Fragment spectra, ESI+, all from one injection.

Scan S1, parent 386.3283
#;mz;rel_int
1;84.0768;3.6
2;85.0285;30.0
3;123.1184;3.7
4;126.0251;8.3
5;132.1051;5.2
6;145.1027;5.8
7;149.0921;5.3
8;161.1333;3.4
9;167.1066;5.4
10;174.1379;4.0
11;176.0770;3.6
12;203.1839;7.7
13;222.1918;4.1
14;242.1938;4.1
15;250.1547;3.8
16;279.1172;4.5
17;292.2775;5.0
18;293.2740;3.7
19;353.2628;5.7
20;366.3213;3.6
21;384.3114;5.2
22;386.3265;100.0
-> Ion formula probably C22H44NO4+. A better scan would help confirm this. Elutes at 7.5 min.

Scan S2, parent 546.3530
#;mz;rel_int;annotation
1;86.0942;6.4;
2;104.1081;25.6;C5H14NO+
3;115.0533;3.2;
4;124.9985;4.9;C2H6O4P+
5;126.0235;6.0;
6;129.0552;5.8;C6H9O3+
7;131.0840;4.7;C10H11+
8;135.1188;3.8;
9;146.9774;4.6;
10;184.0732;91.0;C5H15NO4P+
11;185.0810;6.5;C9H13O4+
12;201.1611;3.8;
13;411.3354;3.8;
14;485.2679;3.8;
15;528.3359;5.7;
16;529.3489;4.2;
17;530.3493;3.2;
18;543.2928;5.0;
19;543.3315;10.2;
20;544.2067;5.0;
21;544.3390;41.3;
22;546.3561;100.0;precursor
-> A weak lead: LPC 20:3, C28H52NO7P, [M+H]+. Confidence 0.61. Elutes at 7.5 min.

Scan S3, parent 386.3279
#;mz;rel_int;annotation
1;81.0720;5.5;
2;85.0280;42.3;C4H5O2+
3;91.0577;4.7;
4;111.1164;4.4;C8H15+
5;122.0952;5.3;C8H12N+
6;133.1041;4.1;
7;134.1008;5.7;
8;139.0467;4.1;
9;158.1095;6.6;
10;175.1492;4.2;C13H19+
11;199.1418;4.1;
12;202.1671;4.9;
13;204.1440;4.2;
14;207.1816;5.7;
15;211.1693;4.9;C13H23O2+
16;215.0374;4.6;
17;222.2241;4.2;
18;266.1838;5.0;
19;329.1177;4.7;
20;359.6617;4.6;
21;366.1046;5.8;
22;386.3256;100.0;precursor
-> Ion formula probably C22H44NO4+. A better scan would help confirm this. Confidence 0.81. Elutes at 7.5 min.

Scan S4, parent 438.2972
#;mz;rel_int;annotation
1;85.1026;3.3;C6H13+
2;97.0993;3.6;
3;110.9747;3.3;
4;155.0137;5.7;
5;158.0707;3.3;
6;175.8854;3.4;
7;189.1605;3.8;
8;230.1245;3.8;
9;243.1429;3.3;
10;251.1223;3.8;
11;266.2846;44.4;C18H36N+
12;267.2925;10.5;
13;279.2472;3.4;
14;284.2944;20.0;C18H38NO+
15;290.2564;3.4;
16;364.2599;4.7;C18H39NO4P+ (loss of C3H6O2)
17;383.3164;3.8;
18;391.0216;4.1;
19;395.2533;7.5;C19H40O6P+ (loss of C2H5N)
20;419.3368;4.0;
21;420.2845;4.1;C21H43NO5P+ (loss of H2O)
22;438.2970;100.0;precursor
-> Ion C21H45NO6P+, likely [M+H]+ of C21H44NO6P; structure open. Confidence 0.75. Elutes at 7.6 min.

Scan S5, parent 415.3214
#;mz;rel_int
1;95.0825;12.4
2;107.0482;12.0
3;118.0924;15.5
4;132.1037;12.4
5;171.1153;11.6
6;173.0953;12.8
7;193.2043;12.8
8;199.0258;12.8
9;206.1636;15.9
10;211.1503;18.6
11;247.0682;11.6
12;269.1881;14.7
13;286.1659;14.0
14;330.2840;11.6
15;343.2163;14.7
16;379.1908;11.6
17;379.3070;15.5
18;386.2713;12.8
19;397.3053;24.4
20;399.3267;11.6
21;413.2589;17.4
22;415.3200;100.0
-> Ion formula probably C27H43O3+. Some main peaks are unassigned, so the spectrum may be mixed. Elutes at 7.5 min.

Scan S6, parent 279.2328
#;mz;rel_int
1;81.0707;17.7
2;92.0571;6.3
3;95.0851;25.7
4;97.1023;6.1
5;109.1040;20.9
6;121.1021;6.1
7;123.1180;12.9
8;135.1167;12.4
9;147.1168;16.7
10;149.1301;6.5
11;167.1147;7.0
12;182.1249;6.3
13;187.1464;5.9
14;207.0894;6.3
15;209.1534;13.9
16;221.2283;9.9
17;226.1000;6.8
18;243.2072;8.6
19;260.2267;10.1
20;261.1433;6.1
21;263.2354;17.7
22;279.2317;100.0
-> Ion formula C18H31O2+; adduct and structure open. Elutes at 7.5 min.

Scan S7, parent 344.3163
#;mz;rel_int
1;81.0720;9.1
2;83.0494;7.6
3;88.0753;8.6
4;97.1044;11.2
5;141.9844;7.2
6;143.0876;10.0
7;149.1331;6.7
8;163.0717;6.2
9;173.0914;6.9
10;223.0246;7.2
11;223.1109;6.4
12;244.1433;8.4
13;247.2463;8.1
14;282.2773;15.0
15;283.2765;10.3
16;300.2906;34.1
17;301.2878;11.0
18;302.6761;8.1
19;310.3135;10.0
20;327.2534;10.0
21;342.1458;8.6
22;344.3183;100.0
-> Ion formula probably C20H42NO3+. Elutes at 7.5 min.

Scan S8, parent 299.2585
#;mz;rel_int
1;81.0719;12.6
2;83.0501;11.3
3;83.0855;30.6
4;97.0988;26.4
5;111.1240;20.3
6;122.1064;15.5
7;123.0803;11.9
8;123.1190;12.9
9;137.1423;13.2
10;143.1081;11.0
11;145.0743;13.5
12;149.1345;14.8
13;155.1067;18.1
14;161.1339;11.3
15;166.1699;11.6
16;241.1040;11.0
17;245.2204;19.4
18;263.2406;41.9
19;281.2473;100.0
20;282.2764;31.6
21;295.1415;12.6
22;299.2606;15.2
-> Ion formula probably C18H35O3+. Elutes at 7.5 min.

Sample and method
Source: Mus musculus
Mass spectrometer: maXis
Preparation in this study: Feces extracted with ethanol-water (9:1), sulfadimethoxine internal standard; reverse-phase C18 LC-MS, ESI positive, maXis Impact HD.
Sample: time: 11 months; health: NASH, obesity, HCC,CD8KO, ABX; method: reverse phase C18, ESI positive, maXis Impact HD; strain: C57Bl/6; treatment: high-fat diet; extract: ethanol-water (9:1); material: feces; antibiotics: ampicillin, vancomycin, neomycin, metronidazole; genotype: Cd8a knockout
Dataset: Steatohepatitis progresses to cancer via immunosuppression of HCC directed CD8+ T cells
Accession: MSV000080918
